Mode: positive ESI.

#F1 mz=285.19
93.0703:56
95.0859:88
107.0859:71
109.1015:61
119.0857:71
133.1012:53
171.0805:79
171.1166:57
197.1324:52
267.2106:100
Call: Fragments with one fitting formula: 109.1015 C8H13+, 107.0859 C8H11+, 95.0859 C7H11+, 93.0703 C7H9+. Elutes at 3.6 min.

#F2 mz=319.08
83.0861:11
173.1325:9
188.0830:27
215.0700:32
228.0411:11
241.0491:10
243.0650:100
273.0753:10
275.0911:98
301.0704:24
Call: Fragments with one fitting formula: 83.0861 C6H11+. Elutes at 3.3 min.

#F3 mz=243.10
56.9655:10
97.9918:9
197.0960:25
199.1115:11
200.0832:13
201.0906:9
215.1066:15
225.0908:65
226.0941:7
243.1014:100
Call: Not annotated. Elutes at 3.6 min.

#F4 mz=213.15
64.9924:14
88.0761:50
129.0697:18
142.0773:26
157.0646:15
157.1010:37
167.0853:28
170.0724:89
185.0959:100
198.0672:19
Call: Fragments with one fitting formula: 157.1010 C12H13+. Elutes at 3.4 min.

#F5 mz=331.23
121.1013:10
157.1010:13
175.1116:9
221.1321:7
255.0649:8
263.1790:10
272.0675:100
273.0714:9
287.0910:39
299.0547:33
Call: Unassigned. Elutes at 3.4 min.

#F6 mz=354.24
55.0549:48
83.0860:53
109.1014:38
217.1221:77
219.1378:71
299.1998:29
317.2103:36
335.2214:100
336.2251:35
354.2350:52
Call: Fragments with one fitting formula: 109.1014 C8H13+, 83.0860 C6H11+, 55.0549 C4H7+. Elutes at 3.5 min.

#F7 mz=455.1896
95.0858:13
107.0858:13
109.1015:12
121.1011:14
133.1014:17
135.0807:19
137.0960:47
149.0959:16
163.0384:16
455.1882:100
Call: Fragments with one fitting formula: 137.0960 C9H13O+, 135.0807 C9H11O+, 109.1015 C8H13+, 107.0858 C8H11+, 95.0858 C7H11+. Elutes at 3.5 min.

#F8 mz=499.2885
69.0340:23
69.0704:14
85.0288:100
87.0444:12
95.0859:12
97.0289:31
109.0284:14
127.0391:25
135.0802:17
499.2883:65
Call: Fragments with one fitting formula: 127.0391 C6H7O3+, 109.0284 C6H5O2+, 97.0289 C5H5O2+, 95.0859 C7H11+, 87.0444 C4H7O2+, 85.0288 C4H5O2+, 69.0704 C5H9+, 69.0340 C4H5O+. Elutes at 3.4 min.

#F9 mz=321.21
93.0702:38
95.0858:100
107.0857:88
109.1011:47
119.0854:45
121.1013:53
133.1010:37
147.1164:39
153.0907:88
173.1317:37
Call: Fragments with one fitting formula: 119.0854 C9H11+, 109.1011 C8H13+, 107.0857 C8H11+, 95.0858 C7H11+, 93.0702 C7H9+. Elutes at 3.5 min.

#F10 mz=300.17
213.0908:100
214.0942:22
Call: Not annotated. Elutes at 3.4 min.

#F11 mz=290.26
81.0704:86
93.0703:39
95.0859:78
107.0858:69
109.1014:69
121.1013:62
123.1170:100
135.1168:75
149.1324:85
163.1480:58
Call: Fragments with one fitting formula: 163.1480 C12H19+, 109.1014 C8H13+, 107.0858 C8H11+, 95.0859 C7H11+, 93.0703 C7H9+, 81.0704 C6H9+. Elutes at 3.6 min.

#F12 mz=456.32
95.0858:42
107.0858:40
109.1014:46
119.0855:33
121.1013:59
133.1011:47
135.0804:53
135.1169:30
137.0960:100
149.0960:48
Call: Best ion formula, uncertain: C29H43O4+. What was isolated is the M+1 isotope of that ion. Elutes at 3.5 min.

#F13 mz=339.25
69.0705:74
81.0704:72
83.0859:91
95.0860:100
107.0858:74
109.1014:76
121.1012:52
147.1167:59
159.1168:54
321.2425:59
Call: Fragments with one fitting formula: 109.1014 C8H13+, 107.0858 C8H11+, 95.0860 C7H11+, 83.0859 C6H11+, 81.0704 C6H9+, 69.0705 C5H9+. Elutes at 3.4 min.

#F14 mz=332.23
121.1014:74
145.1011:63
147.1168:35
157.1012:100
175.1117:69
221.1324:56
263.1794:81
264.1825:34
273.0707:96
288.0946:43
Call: No annotation. Elutes at 3.4 min.

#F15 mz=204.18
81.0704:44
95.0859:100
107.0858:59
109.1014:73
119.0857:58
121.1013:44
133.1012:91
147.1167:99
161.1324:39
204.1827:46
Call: Unknown. Elutes at 3.3 min.

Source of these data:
Sample origin: Euphorbiaceae
MS platform: Q-Exactive Plus
Preparation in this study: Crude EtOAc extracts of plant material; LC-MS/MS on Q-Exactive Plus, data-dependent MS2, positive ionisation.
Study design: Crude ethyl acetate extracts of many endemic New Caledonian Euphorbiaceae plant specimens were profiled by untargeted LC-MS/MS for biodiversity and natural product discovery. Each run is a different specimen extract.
Run details: extract: ethyl acetate; material: plant crude extract; method: Q-Exactive Plus, ddMS2, positive mode; setting: New Caledonia
Study: New Caledonian Euphorbiaceae part2
